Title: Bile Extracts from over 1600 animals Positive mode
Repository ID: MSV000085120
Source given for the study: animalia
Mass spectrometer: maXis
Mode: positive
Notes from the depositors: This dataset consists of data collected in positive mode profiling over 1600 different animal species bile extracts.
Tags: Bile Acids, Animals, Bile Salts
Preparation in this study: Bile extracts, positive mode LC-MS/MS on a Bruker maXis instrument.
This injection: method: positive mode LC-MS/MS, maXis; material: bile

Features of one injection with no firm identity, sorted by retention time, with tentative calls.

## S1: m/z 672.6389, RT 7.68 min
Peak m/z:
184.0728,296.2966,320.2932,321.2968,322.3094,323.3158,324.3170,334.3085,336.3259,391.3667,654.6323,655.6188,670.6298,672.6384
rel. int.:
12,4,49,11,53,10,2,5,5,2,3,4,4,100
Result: Tentative formulas, best first: C43H82N3O2+ (80% of fragment height).

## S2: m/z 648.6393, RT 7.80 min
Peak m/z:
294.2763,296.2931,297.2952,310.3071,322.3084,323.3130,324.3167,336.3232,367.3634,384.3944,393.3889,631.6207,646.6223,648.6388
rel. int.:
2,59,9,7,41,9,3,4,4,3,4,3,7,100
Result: Tentative formulas, best first: C41H82N3O2+ (55% of fragment height).

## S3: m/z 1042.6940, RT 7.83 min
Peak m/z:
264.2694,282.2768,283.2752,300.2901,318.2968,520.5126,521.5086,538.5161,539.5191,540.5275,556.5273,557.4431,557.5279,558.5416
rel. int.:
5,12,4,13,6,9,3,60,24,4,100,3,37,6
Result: Tentative composition C52H100NO19+. Some main peaks are unassigned, so the spectrum may be mixed.

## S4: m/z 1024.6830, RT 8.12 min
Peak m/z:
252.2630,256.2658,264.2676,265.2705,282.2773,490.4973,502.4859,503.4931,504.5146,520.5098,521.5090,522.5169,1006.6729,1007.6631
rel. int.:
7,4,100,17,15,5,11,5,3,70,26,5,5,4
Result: Tentatively iGb3Cer d18:1/16:0, CCCCCCCCCCCCCC=CC(O)C(COC1OC(CO)C(OC2OC(CO)C(O)C(OC3OC(CO)C(O)C(O)C3O)C2O)C(O)C1O)NC(=O)CCCCCCCCCCCCCCC or a related isomer (C52H97NO18, [M+H]+). Likely class: Sphingolipids.
Structure candidates for C52H97NO18 [M+H]+, most likely first: CCCCCCCCCCCCCC=CC(O)C(COC1OC(CO)C(OC2OC(CO)C(OC3OC(CO)C(O)C(O)C3O)C(O)C2O)C(O)C1O)NC(=O)CCCCCCCCCCCCCCC: 0.20; iGb3Cer d18:1/16:0, CCCCCCCCCCCCCC=CC(O)C(COC1OC(CO)C(OC2OC(CO)C(O)C(OC3OC(CO)C(O)C(O)C3O)C2O)C(O)C1O)NC(=O)CCCCCCCCCCCCCCC: 0.10; CCCCCCCCCCCCCC=CC(O)C(COC1OC(COC2OC(COC3OC(CO)C(O)C(O)C3O)C(O)C(O)C2O)C(O)C(O)C1O)NC(=O)CCCCCCCCCCCCCCC: 0.06; something else: 0.64
Peak assignments: 264.2676: C18H34N+; 282.2773: C18H36NO+; 490.4973: C33H64NO+; 502.4859: C30H64NO4+; 1006.6729: C52H96NO17+ (H2O lost)

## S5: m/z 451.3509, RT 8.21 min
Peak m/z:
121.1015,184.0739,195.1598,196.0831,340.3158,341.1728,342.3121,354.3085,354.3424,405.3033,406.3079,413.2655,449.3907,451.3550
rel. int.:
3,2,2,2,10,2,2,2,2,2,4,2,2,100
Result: Tentative composition C29H48NaO2+. This ion alone may not settle the call.

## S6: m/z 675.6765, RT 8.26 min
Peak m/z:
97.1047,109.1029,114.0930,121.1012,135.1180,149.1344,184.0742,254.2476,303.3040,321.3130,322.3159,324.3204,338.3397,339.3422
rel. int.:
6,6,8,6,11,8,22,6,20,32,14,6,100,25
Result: Tentative composition C44H87N2O2+.
Peak assignments: 121.1012: C9H13+; 135.1180: C10H15+; 254.2476: C16H32NO+; 303.3040: C22H39+; 321.3130: C22H41O+; 338.3397: C22H44NO+

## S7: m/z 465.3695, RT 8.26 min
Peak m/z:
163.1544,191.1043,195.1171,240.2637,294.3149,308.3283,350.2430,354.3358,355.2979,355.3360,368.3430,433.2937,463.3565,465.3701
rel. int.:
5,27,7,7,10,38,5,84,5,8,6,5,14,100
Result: Low-mass fragments fit 163.1544 C6H19N4O+.

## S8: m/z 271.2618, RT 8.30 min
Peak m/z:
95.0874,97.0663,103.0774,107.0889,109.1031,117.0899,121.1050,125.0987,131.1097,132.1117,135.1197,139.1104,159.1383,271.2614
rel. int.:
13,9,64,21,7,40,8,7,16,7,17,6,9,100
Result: The ion is C17H35O2+. A better scan would help confirm this.

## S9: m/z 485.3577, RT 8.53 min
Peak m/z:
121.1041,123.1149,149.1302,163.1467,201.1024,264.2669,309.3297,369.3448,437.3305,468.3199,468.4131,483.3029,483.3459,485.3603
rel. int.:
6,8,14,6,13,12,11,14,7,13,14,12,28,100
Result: Tentative composition C31H49O4+. A better scan would help confirm this.

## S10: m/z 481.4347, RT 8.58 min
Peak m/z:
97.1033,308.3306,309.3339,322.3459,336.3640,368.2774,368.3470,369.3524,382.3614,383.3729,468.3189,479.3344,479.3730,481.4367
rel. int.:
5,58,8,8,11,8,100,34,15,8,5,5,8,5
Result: Tentative formulas, best first: C29H57N2O3+ (62% of fragment height). Top candidate: [M+H]+ of C29H56N2O3. Under C29H57N2O3+: main product ions: 336.3640 C23H46N+, 322.3459 C22H44N+, 308.3306 C21H42N+.

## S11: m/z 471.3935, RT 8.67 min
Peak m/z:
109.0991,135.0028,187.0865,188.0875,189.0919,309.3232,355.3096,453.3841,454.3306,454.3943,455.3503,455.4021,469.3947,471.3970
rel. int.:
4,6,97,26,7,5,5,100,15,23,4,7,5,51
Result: C30H51N2O2+; most likely C30H50N2O2 as [M+H]+. No structure assigned.
Peak assignments: 187.0865: C11H11N2O+; 355.3096: C24H39N2+; 453.3841: C30H49N2O+ (H2O lost); 471.3970: precursor

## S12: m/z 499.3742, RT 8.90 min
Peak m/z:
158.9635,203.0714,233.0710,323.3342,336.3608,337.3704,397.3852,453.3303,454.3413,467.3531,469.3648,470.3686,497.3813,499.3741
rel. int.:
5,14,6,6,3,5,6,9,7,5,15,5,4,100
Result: Precursor loses CH2O to 469.3648, CH4O to 467.3531.

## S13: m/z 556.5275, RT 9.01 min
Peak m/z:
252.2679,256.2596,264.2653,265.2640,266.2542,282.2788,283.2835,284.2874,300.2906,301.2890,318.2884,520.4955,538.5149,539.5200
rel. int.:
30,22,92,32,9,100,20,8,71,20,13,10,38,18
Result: Tentative composition C34H70NO4+. This ion alone may not settle the call.
Peak assignments: 252.2679: C17H34N+; 282.2788: C18H36NO+; 300.2906: C18H38NO2+; 301.2890: C22H37+; 538.5149: C34H68NO3+ (H2O lost)

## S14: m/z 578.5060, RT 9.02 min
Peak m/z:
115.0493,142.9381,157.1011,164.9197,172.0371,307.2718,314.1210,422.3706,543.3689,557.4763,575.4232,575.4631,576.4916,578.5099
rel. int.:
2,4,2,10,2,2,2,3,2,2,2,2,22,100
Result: Tentative composition C34H69NNaO4+. This ion alone may not settle the call.

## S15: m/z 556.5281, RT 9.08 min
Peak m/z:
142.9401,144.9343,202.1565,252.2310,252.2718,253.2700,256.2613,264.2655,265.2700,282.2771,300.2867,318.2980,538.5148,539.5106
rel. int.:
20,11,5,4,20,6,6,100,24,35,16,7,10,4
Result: Tentative composition C34H70NO4+. A better scan would help confirm this. Some main peaks are unassigned, so the spectrum may be mixed.
